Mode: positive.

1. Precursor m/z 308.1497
strong (>30%): 156.0811 [C11H10N+] 216.1022 [C13H14NO2+ (loss of C3H8O3)] 262.1438 [C15H20NO3+ (loss of CH2O2)]
medium (5-30%): 91.0540 [C7H7+] 120.0807 [C8H10N+] 153.0403 170.0964 [C12H12N+] 188.1076 [C12H14NO+] 198.0909 [C13H12NO+] 231.0290 308.1488 [C16H22NO5+ (precursor)]
weak (<5%): 52.0230 70.0655 [C4H8N+] 84.0446 84.0809 86.0966 102.0543 113.0472 119.0729 154.0445 263.0563
-> Likely formula C16H21NO5 ([M+H]+, ion C16H22NO5+). Likely class: Carboxylic acids and derivatives. (p = 0.89). Observed at 2.8 min.

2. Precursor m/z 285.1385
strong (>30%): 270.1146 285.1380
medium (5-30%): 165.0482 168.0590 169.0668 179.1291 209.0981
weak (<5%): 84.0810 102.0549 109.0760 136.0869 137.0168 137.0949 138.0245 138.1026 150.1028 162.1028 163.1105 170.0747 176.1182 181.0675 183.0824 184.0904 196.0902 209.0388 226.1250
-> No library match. Candidate ion formulas, none certain: C12H21N4O2S+ 0.10. Fragments with one fitting formula: 150.1028 C8H12N3+, 138.1026 C7H12N3+. Observed at 2.9 min.

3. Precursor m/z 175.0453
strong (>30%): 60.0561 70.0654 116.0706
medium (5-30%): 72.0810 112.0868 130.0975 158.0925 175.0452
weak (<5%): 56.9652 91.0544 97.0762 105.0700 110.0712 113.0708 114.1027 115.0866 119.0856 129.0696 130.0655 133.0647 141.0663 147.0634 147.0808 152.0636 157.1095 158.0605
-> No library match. No confident formula. Observed at 2.9 min.

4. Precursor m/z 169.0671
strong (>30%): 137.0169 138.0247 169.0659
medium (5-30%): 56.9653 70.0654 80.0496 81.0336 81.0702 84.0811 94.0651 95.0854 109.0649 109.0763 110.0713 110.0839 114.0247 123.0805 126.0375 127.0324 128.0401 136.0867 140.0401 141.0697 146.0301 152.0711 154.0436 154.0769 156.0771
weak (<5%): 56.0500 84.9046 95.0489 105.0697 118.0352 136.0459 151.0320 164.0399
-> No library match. No confident formula. Precursor loses CH5N to 138.0247. Fragments with one fitting formula: 136.0867 C7H10N3+, 123.0805 C8H11O+, 110.0713 C5H8N3+, 109.0763 C6H9N2+, 109.0649 C7H9O+, 95.0854 C7H11+, 94.0651 C6H8N+, 81.0702 C6H9+, 81.0336 C5H5O+. Observed at 2.9 min.

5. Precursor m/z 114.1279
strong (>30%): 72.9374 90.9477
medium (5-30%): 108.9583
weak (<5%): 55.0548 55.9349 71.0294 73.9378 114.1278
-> Tentative composition C7H16N+. Some main peaks are unassigned, so the spectrum may be mixed. Observed at 2.9 min.

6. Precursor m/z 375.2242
strong (>30%): 84.0809 [C5H10N+] 86.0965 [C5H12N+] 129.1022 [C6H13N2O+] 130.0863 [C6H12NO2+] 147.1128 [C6H15N2O2+] 201.1233 [C9H17N2O3+] 260.1970 [C12H26N3O3+] 375.2231 [C16H31N4O6+ (precursor)]
medium (5-30%): 70.0656 [C4H8N+] 72.0810 [C4H10N+] 84.0447 [C4H6NO+] 88.0392 [C3H6NO2+] 137.0458 [C5H5N4O+] 141.1020 [C7H13N2O+] 156.1022 [C8H14NO2+] 159.1131 [C7H15N2O2+] 183.1125 [C9H15N2O2+] 261.0863 262.1405 [C10H20N3O5+] 357.2118
weak (<5%): 58.0654 60.0447 91.0540 101.1073 129.0696 133.0607 136.0754 143.1181 156.0758 169.0994 173.1293 184.0963 187.1086 229.1183 [C10H17N2O4+] 242.1855 [C12H24N3O2+] 258.1454
-> Likely formula C16H30N4O6 ([M+H]+, ion C16H31N4O6+). Likely class: Polypeptides. (p = 0.89). Observed at 3.0 min.
Ranked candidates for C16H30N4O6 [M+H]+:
aspartylleucyllysine, CC(C)CC(NC(=O)C(N)CC(=O)O)C(=O)NC(CCCCN)C(=O)O: 27%
aspartylisoleucyllysine, CCC(C)C(NC(=O)C(N)CC(=O)O)C(=O)NC(CCCCN)C(=O)O: 6%
leucylaspartyllysine, CC(C)CC(N)C(=O)NC(CC(=O)O)C(=O)NC(CCCCN)C(=O)O: 4%
something else: 63%

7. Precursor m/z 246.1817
strong (>30%): 72.0811 [C4H10N+] 84.0809 [C5H10N+] 129.1022 [C6H13N2O+] 130.0863 [C6H12NO2+] 147.1128 [C6H15N2O2+ (loss of C5H9NO)] 246.1814 [C11H24N3O3+ (precursor)]
medium (5-30%): 70.0654 [C4H8N+] 86.0965 [C5H12N+] 101.1075 [C5H13N2+] 214.0613 228.1709 [C11H22N3O2+ (loss of H2O)] 229.1547 [C11H21N2O3+ (loss of NH3)]
weak (<5%): 55.0548 [C4H7+] 56.0499 74.0604 84.0445 85.0842 87.0554 87.0999 100.0503 110.0712 112.0873 115.0865 [C5H11N2O+] 116.0707 172.1081 175.1185 183.1491 186.0925 186.1227 187.1074 200.9733 211.1438 212.1032 229.1297 231.0268 236.0238
-> Tentatively Valyllysine, CC(C)C(N)C(=O)NC(CCCCN)C(=O)O or a related isomer (C11H23N3O3, [M+H]+). Likely class: Carboxylic acids and derivatives. (p = 0.52). Observed at 3.0 min.
Ranked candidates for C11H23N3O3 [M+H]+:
Valyllysine, CC(C)C(N)C(=O)NC(CCCCN)C(=O)O: 36%
something else: 64%

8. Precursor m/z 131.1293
strong (>30%): 60.0561 72.0811 [C4H10N+ (loss of CH5N3)] 85.0842
medium (5-30%): 84.0809 86.0965 97.0761 114.1026 [C5H12N3+ (loss of NH3)] 131.1291 [C5H15N4+ (precursor)]
weak (<5%): 56.9653 71.9296 72.9374 85.0478 86.0602 90.9477 91.0543 99.0037 103.0542 107.9507 113.9637 122.0192 125.9609 129.0707
-> Likely Agmatine, N=C(N)NCCCCN or a close isomer (C5H14N4, [M+H]+). Likely class: Organonitrogen compounds. (p = 0.77). Observed at 3.0 min.
Ranked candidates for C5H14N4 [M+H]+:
Agmatine, N=C(N)NCCCCN: 43%
something else: 57%

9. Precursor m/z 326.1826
strong (>30%): 110.0713 [C5H8N3+] 156.0769 [C6H10N3O2+]
medium (5-30%): 70.0654 [C4H8N+] 72.0811 [C4H10N+] 86.0965 [C5H12N+] 143.1179 [C7H15N2O+] 166.0611 [C7H8N3O2+] 209.1041 [C9H13N4O2+] 213.0982 [C8H13N4O3+] 326.1811 [C14H24N5O4+ (precursor)]
weak (<5%): 74.0605 84.0808 [C5H10N+] 95.0604 120.0809 129.1019 136.0755 136.0866 138.0661 164.1276 167.0929 171.1133 178.1338 181.1082 195.0884 209.1400 220.1082 223.1549 227.1147 237.1353 [C11H17N4O2+ (loss of C3H7NO2)] 251.1502 255.1444 269.1597 282.1255 290.1611 291.1450 [C14H19N4O3+ (loss of H2O + NH3)] 308.1725
-> Tentatively CC(N)C(=O)NC(Cc1cnc[nH]1)C(=O)NC(C(=O)O)C(C)C or a related isomer (C14H23N5O4, [M+H]+). Likely class: Polypeptides. (p = 0.50). Observed at 3.1 min.

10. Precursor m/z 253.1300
strong (>30%): 70.0655 [C4H8N+] 110.0713 [C5H8N3+] 156.0769 [C6H10N3O2+ (loss of C5H7NO)] 235.1190 [C11H15N4O2+ (loss of H2O)]
medium (5-30%): 116.0706 [C5H10NO2+] 120.0808 [C8H10N+] 166.0613 [C7H8N3O2+ (loss of C4H9NO)] 253.1297 [C11H17N4O3+ (precursor)]
weak (<5%): 58.0657 60.0448 72.0811 83.0604 84.0809 86.0965 [C5H12N+] 93.0447 95.0605 112.0868 129.1023 136.0760 138.0662 162.1026 191.1290 207.1246
-> Likely Pro-His, O=C(O)C(Cc1cnc[nH]1)NC(=O)C1CCCN1 or a close isomer (C11H16N4O3, [M+H]+). Likely class: Carboxylic acids and derivatives. (p = 0.77). Observed at 3.1 min.
Ranked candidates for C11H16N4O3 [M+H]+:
Pro-His, O=C(O)C(Cc1cnc[nH]1)NC(=O)C1CCCN1: 77%
something else: 23%

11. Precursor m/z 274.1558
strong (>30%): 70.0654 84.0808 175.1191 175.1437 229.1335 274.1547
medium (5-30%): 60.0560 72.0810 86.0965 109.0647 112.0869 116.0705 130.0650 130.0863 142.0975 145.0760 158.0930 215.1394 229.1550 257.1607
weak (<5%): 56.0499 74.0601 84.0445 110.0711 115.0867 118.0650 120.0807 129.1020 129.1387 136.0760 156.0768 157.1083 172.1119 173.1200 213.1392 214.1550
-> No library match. No confident formula. Precursor loses CH3NO to 229.1335. Fragments with one fitting formula: 145.0760 C9H9N2+, 142.0975 C6H12N3O+, 130.0863 C6H12NO2+, 130.0650 C9H8N+, 116.0705 C5H10NO2+, 112.0869 C5H10N3+, 109.0647 C7H9O+, 86.0965 C5H12N+, 84.0808 C5H10N+, 72.0810 C4H10N+, 70.0654 C4H8N+. Often a marker: 84.0808 (lysine or pipecolate immonium), 70.0654 (proline immonium); isomers are possible. Observed at 3.1 min.

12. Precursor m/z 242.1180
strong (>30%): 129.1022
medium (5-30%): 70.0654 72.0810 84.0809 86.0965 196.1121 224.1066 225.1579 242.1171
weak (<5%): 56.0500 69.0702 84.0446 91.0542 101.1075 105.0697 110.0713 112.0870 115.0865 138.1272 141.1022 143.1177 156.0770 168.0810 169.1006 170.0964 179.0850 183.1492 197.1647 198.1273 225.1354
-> Tentative composition C15H16NO2+. This scan alone may not settle the call. Some main peaks are unassigned, so the spectrum may be mixed. Observed at 3.1 min.

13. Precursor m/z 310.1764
strong (>30%): 84.0809 [C5H10N+]
medium (5-30%): 70.0654 [C4H8N+] 86.0965 [C5H12N+] 101.1073 [C5H13N2+] 110.0713 [C5H8N3+] 129.1022 [C6H13N2O+] 130.0862 [C6H12NO2+] 136.0756 [C8H10NO+] 147.1128 [C6H15N2O2+] 183.0918 [C12H11N2+] 293.1494 [C15H21N2O4+ (loss of NH3)] 310.1766 [C15H24N3O4+ (precursor)]
weak (<5%): 56.0499 58.0655 72.0811 84.0447 95.0605 112.0759 116.0707 119.0495 120.0808 128.0707 156.0767 167.0935 167.1179 195.0874 213.1237
-> Tentatively H-Lys-Tyr-OH, NCCCCC(N)C(=O)NC(Cc1ccc(O)cc1)C(=O)O or a related isomer (C15H23N3O4, [M+H]+). Likely class: Carboxylic acids and derivatives. (p = 0.52). Observed at 3.1 min.
Ranked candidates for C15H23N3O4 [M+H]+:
H-Lys-Tyr-OH, NCCCCC(N)C(=O)NC(Cc1ccc(O)cc1)C(=O)O: 21%
tyrosyllysine, NCCCCC(NC(=O)C(N)Cc1ccc(O)cc1)C(=O)O: 16%
something else: 63%

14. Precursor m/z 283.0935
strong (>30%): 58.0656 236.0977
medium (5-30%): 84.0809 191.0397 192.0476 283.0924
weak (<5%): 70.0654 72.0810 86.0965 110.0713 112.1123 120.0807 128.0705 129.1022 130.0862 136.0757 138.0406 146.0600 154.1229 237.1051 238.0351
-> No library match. Candidate ion formulas, none certain: C13H19N2OS2+ 0.33. Fragments with one fitting formula: 84.0809 C5H10N+, 58.0656 C3H8N+. Observed at 3.2 min.

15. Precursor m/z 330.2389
strong (>30%): 72.0810 [C4H10N+] 86.0965 [C5H12N+] 185.1647 [C10H21N2O+]
medium (5-30%): 70.0654 [C4H8N+] 84.0808 [C5H10N+] 120.0806 [C8H10N+] 129.1021 [C6H13N2O+] 163.1117 [C11H15O+] 179.1428 [C12H19O+] 213.1596 [C11H21N2O2+] 217.1547 [C10H21N2O3+] 231.1703 [C11H23N2O3+ (loss of C5H9NO)]
weak (<5%): 55.0547 56.0499 69.0700 71.0687 73.0843 74.0603 84.0446 88.0393 110.0713 116.0706 118.0868 121.0647 [C8H9O+] 126.0219 127.0868 130.0861 130.1057 136.0759 137.0795 155.0808 171.1491 [C9H19N2O+] 175.1184 177.1275 205.1223 [C13H17O2+] 230.1129
-> Likely formula C16H31N3O4 ([M+H]+, ion C16H32N3O4+). (p = 0.98). Observed at 3.2 min.
Ranked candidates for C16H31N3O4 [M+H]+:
Leu-Val-Val, CC(C)CC(N)C(=O)NC(C(=O)NC(C(=O)O)C(C)C)C(C)C: 11%
Ile-Val-Val, CCC(C)C(N)C(=O)NC(C(=O)NC(C(=O)O)C(C)C)C(C)C: 5%
Val-Ile-Val, CCC(C)C(NC(=O)C(N)C(C)C)C(=O)NC(C(=O)O)C(C)C: 5%
Val-Leu-Val, CC(C)CC(NC(=O)C(N)C(C)C)C(=O)NC(C(=O)O)C(C)C: 3%
something else: 76%

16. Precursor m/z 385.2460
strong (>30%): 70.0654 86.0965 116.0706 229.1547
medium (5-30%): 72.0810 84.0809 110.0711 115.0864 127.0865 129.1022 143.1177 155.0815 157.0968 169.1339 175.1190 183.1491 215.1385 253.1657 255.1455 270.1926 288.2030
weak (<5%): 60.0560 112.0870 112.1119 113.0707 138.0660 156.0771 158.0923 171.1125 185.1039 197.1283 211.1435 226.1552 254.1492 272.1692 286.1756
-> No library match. No confident formula. Fragments with one fitting formula: 169.1339 C9H17N2O+, 157.0968 C7H13N2O2+, 155.0815 C7H11N2O2+, 143.1177 C7H15N2O+, 129.1022 C6H13N2O+, 127.0865 C6H11N2O+, 116.0706 C5H10NO2+, 115.0864 C5H11N2O+, 110.0711 C5H8N3+, 86.0965 C5H12N+, 84.0809 C5H10N+, 72.0810 C4H10N+, 70.0654 C4H8N+. Often a marker: 86.0965 (leucine or isoleucine immonium), 70.0654 (proline immonium); isomers are possible. Observed at 3.2 min.

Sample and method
Source given for the study: environmental samples
Instrument: Q Exactive
Method: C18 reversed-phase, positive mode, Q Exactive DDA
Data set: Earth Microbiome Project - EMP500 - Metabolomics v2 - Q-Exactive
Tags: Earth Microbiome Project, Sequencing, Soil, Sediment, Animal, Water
